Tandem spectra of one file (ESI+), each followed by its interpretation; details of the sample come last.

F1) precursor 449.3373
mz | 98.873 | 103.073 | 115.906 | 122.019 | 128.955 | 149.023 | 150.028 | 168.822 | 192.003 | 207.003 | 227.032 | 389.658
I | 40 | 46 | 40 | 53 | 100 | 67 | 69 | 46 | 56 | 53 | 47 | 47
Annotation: The ion is C26H45N2O4+. This scan alone may not settle the call. Retention time: 13.3 min.

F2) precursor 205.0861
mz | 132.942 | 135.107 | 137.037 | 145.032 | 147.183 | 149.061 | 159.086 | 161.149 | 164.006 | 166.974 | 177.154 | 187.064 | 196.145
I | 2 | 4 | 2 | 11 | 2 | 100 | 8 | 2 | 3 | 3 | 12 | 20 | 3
label | - | - | - | - | - | C9H9O2+ (loss of C3H4O) | - | - | - | - | - | - | -
Annotation: Ion formula probably C12H13O3+. This scan alone may not settle the call. Confidence 0.77. Retention time: 13.5 min.

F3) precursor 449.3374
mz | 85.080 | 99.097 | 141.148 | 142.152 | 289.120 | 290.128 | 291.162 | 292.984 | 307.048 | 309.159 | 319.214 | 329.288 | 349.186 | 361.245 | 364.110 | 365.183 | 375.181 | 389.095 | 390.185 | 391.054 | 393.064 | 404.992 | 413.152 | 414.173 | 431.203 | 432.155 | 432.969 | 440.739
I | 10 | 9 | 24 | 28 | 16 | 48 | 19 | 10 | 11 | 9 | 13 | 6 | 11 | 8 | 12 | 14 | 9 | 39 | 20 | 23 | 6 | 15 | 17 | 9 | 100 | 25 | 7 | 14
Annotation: Ion formula probably C26H45N2O4+. This scan alone may not settle the call. Some main peaks are unassigned, so the spectrum may be mixed. Retention time: 13.9 min.

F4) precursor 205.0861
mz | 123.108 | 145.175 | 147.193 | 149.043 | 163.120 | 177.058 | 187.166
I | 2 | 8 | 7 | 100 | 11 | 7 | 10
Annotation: Ion formula probably C12H13O3+. This scan alone may not settle the call. Some main peaks are unassigned, so the spectrum may be mixed. Retention time: 13.8 min.

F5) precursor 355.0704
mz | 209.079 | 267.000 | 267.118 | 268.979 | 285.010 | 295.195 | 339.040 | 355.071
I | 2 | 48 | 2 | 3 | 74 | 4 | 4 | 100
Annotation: Reads as siloxane background ion. Confidence 0.95. Retention time: 13.7 min.

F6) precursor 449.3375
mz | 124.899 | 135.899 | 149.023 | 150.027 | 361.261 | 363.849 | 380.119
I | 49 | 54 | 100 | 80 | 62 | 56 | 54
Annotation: Ion formula probably C26H45N2O4+. This scan alone may not settle the call. Retention time: 13.5 min.

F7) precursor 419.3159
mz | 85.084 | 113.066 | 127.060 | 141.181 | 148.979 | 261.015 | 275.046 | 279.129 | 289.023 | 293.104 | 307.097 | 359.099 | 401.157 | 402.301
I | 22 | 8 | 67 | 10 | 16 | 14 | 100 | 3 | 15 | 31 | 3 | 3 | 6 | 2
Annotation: The ion is C26H43O4+. This scan alone may not settle the call. Some main peaks are unassigned, so the spectrum may be mixed. Retention time: 13.5 min.

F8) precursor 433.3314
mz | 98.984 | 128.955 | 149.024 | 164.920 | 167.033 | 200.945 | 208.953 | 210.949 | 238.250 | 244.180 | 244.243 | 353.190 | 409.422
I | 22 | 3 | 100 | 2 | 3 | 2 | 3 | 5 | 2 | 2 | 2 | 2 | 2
label | - | - | C8H5O3+ | - | - | - | - | - | - | - | - | - | -
Annotation: Ion formula probably C27H45O4+. Confidence 0.58. Retention time: 13.8 min.
Possible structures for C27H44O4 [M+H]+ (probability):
- 0.16 2-O-decyl 1-O-nonyl benzene-1,2-dicarboxylate, CCCCCCCCCCOC(=O)c1ccccc1C(=O)OCCCCCCCCC
- 0.84 not listed

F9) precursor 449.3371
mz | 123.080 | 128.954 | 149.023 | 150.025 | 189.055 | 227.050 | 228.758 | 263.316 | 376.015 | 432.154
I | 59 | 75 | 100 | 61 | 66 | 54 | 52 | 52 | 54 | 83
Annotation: Ion formula probably C26H45N2O4+. This scan alone may not settle the call. Retention time: 13.6 min.

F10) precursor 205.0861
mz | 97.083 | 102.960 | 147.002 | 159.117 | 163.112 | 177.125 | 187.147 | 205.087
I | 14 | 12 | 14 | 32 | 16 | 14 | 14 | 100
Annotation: The ion is C12H13O3+. This scan alone may not settle the call. Retention time: 13.4 min.

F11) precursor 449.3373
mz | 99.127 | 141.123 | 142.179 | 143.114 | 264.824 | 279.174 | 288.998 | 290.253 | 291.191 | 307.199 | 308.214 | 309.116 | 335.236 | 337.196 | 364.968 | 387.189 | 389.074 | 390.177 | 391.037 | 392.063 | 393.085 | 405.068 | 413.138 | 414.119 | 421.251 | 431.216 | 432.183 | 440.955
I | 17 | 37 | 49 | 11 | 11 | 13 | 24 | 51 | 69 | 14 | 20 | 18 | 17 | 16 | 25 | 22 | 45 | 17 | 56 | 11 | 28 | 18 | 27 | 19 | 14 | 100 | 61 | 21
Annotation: The ion is C26H45N2O4+. This scan alone may not settle the call. Some main peaks are unassigned, so the spectrum may be mixed. Retention time: 13.3 min.

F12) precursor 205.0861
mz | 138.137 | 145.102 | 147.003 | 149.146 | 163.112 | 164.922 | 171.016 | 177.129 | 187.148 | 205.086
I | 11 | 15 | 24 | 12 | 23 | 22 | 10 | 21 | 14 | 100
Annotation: The ion is C12H13O3+. This scan alone may not settle the call. Retention time: 13.8 min.

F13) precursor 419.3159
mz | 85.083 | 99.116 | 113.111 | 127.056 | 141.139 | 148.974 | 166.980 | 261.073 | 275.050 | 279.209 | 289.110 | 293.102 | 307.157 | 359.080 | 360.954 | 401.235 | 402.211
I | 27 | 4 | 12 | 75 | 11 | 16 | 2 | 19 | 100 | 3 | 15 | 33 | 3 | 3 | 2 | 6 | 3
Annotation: Ion formula probably C26H43O4+. This scan alone may not settle the call. Some main peaks are unassigned, so the spectrum may be mixed. Retention time: 13.4 min.

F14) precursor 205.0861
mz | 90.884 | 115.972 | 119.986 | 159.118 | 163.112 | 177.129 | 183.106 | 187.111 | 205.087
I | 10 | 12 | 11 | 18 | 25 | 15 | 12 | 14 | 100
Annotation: The ion is C12H13O3+. This scan alone may not settle the call. Retention time: 13.9 min.

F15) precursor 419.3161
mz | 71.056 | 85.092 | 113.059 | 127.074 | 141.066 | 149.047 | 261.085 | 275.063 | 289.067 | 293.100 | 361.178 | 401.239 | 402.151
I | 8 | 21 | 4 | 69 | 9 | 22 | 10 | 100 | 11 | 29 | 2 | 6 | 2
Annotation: Ion formula probably C26H43O4+. This scan alone may not settle the call. Some main peaks are unassigned, so the spectrum may be mixed. Retention time: 13.7 min.

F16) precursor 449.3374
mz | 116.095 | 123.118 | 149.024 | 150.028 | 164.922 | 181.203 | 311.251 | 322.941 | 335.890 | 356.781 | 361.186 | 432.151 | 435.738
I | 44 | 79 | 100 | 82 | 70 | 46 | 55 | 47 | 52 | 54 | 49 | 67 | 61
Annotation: Ion formula probably C26H45N2O4+. This scan alone may not settle the call. Retention time: 13.9 min.

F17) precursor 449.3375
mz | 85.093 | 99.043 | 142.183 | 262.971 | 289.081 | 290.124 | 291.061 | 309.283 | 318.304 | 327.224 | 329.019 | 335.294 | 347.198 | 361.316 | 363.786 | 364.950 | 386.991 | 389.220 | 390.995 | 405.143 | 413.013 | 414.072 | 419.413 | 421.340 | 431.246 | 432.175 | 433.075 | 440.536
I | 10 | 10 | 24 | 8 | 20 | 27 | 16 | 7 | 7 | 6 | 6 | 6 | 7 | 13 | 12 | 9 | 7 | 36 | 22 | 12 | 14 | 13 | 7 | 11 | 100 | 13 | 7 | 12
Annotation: Ion formula probably C26H45N2O4+. This scan alone may not settle the call. Some main peaks are unassigned, so the spectrum may be mixed. Retention time: 13.5 min.

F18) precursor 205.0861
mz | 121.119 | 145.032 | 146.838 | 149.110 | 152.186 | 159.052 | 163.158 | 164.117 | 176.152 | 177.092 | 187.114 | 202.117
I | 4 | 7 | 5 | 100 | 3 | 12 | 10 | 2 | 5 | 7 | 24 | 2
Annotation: The ion is C12H13O3+. This scan alone may not settle the call. Some main peaks are unassigned, so the spectrum may be mixed. Retention time: 13.9 min.

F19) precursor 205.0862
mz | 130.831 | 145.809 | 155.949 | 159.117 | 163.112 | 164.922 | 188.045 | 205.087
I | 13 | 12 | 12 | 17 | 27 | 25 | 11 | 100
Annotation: The ion is C12H13O3+. This scan alone may not settle the call. Retention time: 13.6 min.

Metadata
Acquired on: LTQ Velos ETD
Run type: blank
Method: lipidomics LC-MS/MS positive mode
Title: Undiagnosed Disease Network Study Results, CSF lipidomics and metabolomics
